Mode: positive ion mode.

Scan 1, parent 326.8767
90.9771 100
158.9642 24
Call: Reads as salt cluster ion (C2H6O6Cl2Na4K+). Confidence 0.97. RT = 11.4 min

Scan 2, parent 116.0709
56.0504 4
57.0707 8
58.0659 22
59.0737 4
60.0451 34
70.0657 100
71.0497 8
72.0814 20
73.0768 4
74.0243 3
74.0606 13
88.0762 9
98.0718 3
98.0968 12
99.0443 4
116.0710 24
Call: Precursor loses C2H2O to 74.0606, CO2 to 72.0814, CH2O2 to 70.0657. Likely Proline, O=C(O)C1CCCN1 (C5H9NO2, [M+H]+). Confidence 0.77. RT = 11.6 min.
Candidates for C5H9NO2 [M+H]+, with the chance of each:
  Proline, O=C(O)C1CCCN1 (0.77)
  none of these (0.23)

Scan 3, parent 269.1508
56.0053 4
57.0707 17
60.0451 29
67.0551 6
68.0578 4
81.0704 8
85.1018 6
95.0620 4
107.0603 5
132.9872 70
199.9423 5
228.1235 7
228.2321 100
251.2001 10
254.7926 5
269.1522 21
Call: By mass alone: 81.0704 C6H9+, 60.0451 C2H6NO+, 57.0707 C4H9+. RT = 11.8 min

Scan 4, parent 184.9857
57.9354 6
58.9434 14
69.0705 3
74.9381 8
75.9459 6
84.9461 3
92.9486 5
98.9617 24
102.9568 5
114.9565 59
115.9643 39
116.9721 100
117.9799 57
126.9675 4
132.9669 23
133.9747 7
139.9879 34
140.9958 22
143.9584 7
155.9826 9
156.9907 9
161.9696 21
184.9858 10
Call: Reads as inorganic or metal-containing ion. Confidence 0.80. RT = 12.0 min

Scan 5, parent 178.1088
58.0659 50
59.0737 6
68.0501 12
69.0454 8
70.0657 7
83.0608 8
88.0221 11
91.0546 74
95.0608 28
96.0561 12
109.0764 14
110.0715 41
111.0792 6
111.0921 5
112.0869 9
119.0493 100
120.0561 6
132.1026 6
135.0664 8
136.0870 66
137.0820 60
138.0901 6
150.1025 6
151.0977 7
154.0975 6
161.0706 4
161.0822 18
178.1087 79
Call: Precursor loses NH3 to 161.0822. Composition C8H12N5+; not identified further. Confidence 1.00. RT = 12.0 min

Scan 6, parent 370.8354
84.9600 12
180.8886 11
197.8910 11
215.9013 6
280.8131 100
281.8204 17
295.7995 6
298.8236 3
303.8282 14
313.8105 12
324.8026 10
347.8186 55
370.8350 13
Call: Reads as inorganic or metal-containing ion. Confidence 0.80. RT = 12.4 min

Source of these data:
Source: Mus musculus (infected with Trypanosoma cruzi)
Instrument: Q Exactive
Latitude and longitude as deposited: 35.19 N, 97.44 W
Treatment: benznidazole
Health: acute Chagas disease
Extract: methanol (100%)
Method: polar C18, positive mode, Q Exactive
Material: blood plasma
Dataset: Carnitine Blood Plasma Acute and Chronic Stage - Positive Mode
